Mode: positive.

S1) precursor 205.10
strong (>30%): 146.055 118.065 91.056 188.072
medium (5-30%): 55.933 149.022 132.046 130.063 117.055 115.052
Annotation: No confident match or formula. The spectrum may be mixed. Retention 310 s.

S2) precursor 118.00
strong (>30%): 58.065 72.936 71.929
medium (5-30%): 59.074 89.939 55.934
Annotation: Reads as inorganic or metal-containing ion. Estimated probability 0.80. Retention 310 s.

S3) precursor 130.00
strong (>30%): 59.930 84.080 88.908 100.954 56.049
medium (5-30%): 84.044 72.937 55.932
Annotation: Reads as inorganic or metal-containing ion. Estimated probability 0.80. Retention 307 s.

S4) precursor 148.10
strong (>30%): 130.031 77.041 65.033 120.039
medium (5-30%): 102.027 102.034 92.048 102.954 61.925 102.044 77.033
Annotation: Reads as inorganic or metal-containing ion. This scan alone may not settle the call. Estimated probability 0.78. The spectrum may be mixed. Retention 309 s.

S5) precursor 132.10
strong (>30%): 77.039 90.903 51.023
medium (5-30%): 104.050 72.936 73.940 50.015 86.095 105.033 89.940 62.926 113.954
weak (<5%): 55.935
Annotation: Unassigned. Retention 307 s.

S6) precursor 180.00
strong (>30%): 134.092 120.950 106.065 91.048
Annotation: Reads as inorganic or metal-containing ion. This scan alone may not settle the call. Estimated probability 0.78. Retention 308 s.

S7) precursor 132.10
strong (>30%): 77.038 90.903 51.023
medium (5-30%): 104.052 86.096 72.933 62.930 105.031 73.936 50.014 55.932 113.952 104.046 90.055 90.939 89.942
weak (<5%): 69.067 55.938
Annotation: Fragments with one fitting formula: 90.055 C3H8NO2+, 86.096 C5H12N+. The spectrum may be mixed. Retention 309 s.

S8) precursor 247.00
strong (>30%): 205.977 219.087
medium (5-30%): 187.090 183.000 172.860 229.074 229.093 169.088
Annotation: Reads as inorganic or metal-containing ion. This scan alone may not settle the call. Estimated probability 0.78. Retention 308 s.

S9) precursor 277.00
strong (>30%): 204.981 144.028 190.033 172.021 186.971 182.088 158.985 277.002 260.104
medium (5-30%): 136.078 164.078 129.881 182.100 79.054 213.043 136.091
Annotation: Reads as inorganic or metal-containing ion. This scan alone may not settle the call. Estimated probability 0.78. Retention 310 s.

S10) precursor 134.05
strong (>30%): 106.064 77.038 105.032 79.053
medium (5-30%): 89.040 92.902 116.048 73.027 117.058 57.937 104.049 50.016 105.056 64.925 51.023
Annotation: Reads as inorganic or metal-containing ion. This scan alone may not settle the call. Estimated probability 0.78. Retention 309 s.

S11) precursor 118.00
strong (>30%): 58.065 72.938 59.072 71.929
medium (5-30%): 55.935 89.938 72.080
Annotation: Reads as inorganic or metal-containing ion. Estimated probability 0.80. Retention 307 s.

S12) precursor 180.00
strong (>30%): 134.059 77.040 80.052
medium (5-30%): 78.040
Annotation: Reads as inorganic or metal-containing ion. This scan alone may not settle the call. Estimated probability 0.78. Retention 310 s.

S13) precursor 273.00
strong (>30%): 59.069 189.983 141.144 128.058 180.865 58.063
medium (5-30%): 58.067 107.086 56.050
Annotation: Reads as inorganic or metal-containing ion. This scan alone may not settle the call. Estimated probability 0.78. Retention 308 s.

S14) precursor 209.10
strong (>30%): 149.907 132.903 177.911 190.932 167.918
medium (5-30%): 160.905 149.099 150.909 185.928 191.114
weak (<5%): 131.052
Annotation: Reads as inorganic or metal-containing ion. Estimated probability 0.80. Retention 308 s.

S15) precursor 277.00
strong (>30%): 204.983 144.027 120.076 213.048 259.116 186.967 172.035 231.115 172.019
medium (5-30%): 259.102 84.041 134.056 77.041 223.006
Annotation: Reads as inorganic or metal-containing ion. This scan alone may not settle the call. Estimated probability 0.78. Retention 307 s.

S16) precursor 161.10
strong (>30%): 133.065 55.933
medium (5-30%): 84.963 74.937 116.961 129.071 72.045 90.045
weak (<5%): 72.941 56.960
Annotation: Reads as inorganic or metal-containing ion. This scan alone may not settle the call. Estimated probability 0.78. Retention 310 s.

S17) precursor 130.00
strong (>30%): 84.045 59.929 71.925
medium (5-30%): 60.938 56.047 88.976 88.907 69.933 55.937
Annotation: Reads as inorganic or metal-containing ion. Estimated probability 0.80. Retention 310 s.

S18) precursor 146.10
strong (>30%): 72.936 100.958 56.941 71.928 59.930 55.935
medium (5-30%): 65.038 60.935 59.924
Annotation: Reads as inorganic or metal-containing ion. Estimated probability 0.80. Retention 309 s.

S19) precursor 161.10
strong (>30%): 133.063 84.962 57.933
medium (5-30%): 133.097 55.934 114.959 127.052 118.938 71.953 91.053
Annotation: Reads as inorganic or metal-containing ion. This scan alone may not settle the call. Estimated probability 0.78. Retention 307 s.

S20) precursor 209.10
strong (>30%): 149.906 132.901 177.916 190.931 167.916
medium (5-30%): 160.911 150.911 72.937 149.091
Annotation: Reads as inorganic or metal-containing ion. Estimated probability 0.80. Retention 310 s.

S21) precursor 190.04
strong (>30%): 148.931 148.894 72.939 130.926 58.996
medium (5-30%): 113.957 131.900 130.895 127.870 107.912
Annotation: Reads as inorganic or metal-containing ion. Estimated probability 0.80. Retention 309 s.

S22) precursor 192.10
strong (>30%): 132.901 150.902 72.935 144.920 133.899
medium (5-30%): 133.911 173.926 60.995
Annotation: Reads as inorganic or metal-containing ion. This scan alone may not settle the call. Estimated probability 0.78. Retention 309 s.

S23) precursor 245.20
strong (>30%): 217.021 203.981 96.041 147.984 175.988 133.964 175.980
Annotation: Reads as inorganic or metal-containing ion. This scan alone may not settle the call. Estimated probability 0.78. Retention 308 s.

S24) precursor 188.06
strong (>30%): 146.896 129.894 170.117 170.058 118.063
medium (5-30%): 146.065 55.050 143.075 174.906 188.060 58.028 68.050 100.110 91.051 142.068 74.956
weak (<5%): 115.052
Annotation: Reads as inorganic or metal-containing ion. This scan alone may not settle the call. Estimated probability 0.78. Retention 309 s.

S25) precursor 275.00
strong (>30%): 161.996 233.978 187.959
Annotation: Reads as inorganic or metal-containing ion. This scan alone may not settle the call. Estimated probability 0.78. Retention 308 s.

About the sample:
Sample origin: Mus musculus
Instrument: ABI Sciex 5600 TripleTOF
Material: serum
Genotype: Ahr heterozygous (Ahr+/-)
Treatment: none (chow diet)
Run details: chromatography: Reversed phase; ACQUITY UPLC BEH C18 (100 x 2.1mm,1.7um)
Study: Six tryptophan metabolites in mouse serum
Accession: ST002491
